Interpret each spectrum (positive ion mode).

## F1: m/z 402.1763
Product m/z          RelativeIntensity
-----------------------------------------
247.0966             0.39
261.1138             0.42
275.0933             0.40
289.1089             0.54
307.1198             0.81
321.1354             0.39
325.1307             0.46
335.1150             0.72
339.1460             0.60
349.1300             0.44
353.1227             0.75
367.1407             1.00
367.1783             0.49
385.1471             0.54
Composition C18H28NO9+; not identified further. This scan alone may not settle the call. Observed at 304 s.

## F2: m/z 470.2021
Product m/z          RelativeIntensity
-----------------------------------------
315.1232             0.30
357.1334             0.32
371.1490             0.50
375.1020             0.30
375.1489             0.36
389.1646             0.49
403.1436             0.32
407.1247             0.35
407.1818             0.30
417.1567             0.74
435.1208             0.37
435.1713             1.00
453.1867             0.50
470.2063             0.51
No confident match or formula. Observed at 260 s.

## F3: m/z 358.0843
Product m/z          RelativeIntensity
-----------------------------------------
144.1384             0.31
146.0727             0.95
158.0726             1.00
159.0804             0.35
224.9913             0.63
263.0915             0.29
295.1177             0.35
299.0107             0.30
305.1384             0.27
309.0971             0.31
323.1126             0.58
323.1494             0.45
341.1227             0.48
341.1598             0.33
Reads as calcium adduct ion (CaC10H24NO8S+). Observed at 270 s.

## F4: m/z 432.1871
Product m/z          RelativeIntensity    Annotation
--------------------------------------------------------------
98.0604              0.46
116.0708             0.57
241.1187             1.00
259.1304             0.57
269.1137             0.64
319.1193             0.49                 C17H19O6+ loss of C2H11NO4
337.1298             0.55                 C17H21O7+ loss of C2H9NO3
347.1137             0.40                 C18H19O7+ loss of CH11NO3
351.1454             0.54                 C18H23O7+ loss of CH7NO3
365.1245             0.55                 C18H21O8+ loss of CH9NO2
379.1373             0.63                 C19H23O8+ loss of 2 H2O + NH3
383.1356             0.41                 C18H23O9+ loss of CH7NO
397.1501             0.92                 C19H25O9+ loss of H2O + NH3
432.1879             0.44                 precursor
Composition C19H30NO10+; not identified further. Observed at 268 s.

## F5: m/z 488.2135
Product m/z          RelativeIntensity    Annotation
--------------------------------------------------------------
59.0494              0.19                 C3H7O+
117.0549             1.00                 C5H9O3+
161.0809             0.10                 C7H13O4+
Best ion formula, uncertain: C22H34NO11+. Another ion of the same compound would help confirm this. Observed at 294 s.

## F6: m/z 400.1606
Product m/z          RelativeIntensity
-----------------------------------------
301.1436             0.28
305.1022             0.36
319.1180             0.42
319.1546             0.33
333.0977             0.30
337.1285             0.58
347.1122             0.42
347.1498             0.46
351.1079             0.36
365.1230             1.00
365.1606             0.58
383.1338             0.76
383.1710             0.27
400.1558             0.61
Neutral losses: NH3 to 383.1338, H2O + NH3 to 365.1230. Observed at 250 s.

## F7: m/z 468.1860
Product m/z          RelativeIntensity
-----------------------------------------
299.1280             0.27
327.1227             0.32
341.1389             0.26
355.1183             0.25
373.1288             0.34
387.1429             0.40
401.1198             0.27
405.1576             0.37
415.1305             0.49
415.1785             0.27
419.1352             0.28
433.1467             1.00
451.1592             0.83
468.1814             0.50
Neutral losses: NH3 to 451.1592. Observed at 263 s.

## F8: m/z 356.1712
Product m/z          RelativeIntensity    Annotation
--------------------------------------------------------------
59.0494              0.54                 C3H7O+
89.0599              0.25                 C4H9O2+
117.0548             0.28                 C5H9O3+
158.0724             0.39                 C11H10O+•
215.1068             0.26                 C14H15O2+ loss of C3H11NO5
247.0966             0.39                 C14H15O4+ loss of C3H11NO3
261.1122             0.42                 C15H17O4+ loss of C2H9NO3
275.1277             0.43                 C16H19O4+ loss of CH7NO3
293.1384             0.45                 C16H21O5+ loss of CH5NO2
303.1230             0.43                 C17H19O5+ loss of 2 H2O + NH3
321.1335             1.00                 C17H21O6+ loss of H2O + NH3
339.1068             0.26
339.1441             0.93                 C17H23O7+ loss of NH3
356.1713             0.56                 precursor
Composition C17H26NO7+; not identified further. This scan alone may not settle the call. Observed at 273 s.

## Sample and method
Listed for the study as a whole: environmental samples, Synechococcus
Acquired on: Q Exactive
Sample metadata: material: marine DOM extract only; method: positive mode, Q Exactive, MS2 DDA
Project: DOM LCMS Interlab Ring Trial - Lab 2
Keywords: Interlab DOM LCMS ring trial
